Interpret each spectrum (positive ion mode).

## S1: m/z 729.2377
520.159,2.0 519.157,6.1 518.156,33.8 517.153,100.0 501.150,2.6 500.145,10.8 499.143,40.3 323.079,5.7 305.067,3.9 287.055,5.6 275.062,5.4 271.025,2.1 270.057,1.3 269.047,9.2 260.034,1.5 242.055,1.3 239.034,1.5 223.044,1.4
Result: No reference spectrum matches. Tentative formulas, best first: C34H42NaO16+, score 0.08. RT 219 s.

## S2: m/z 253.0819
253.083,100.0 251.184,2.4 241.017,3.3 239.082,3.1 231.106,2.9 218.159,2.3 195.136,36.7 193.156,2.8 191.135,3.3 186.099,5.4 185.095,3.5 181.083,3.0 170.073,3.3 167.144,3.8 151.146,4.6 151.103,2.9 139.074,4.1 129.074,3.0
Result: The ion is C14H14NaO3+. This ion alone may not settle the call. RT 220 s.

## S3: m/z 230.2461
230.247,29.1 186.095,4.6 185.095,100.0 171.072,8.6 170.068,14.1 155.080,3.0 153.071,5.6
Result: Tentative composition C14H32NO+. This scan alone may not settle the call. Some main peaks are unassigned, so the spectrum may be mixed. RT 223 s.

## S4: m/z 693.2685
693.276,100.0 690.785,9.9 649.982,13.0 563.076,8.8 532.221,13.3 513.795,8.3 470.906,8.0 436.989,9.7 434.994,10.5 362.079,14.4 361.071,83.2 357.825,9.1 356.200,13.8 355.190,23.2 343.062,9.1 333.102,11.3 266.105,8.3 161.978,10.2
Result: Tentative composition C32H46NaO15+. This scan alone may not settle the call. RT 230 s.
Peaks: 693.276 C32H46NaO15+ precursor; 355.190 C22H27O4+; 333.102 C10H21O12+

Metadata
Organism or sample type: Homo sapiens
MS platform: maXis
Data set: DrugMetabolism
MassIVE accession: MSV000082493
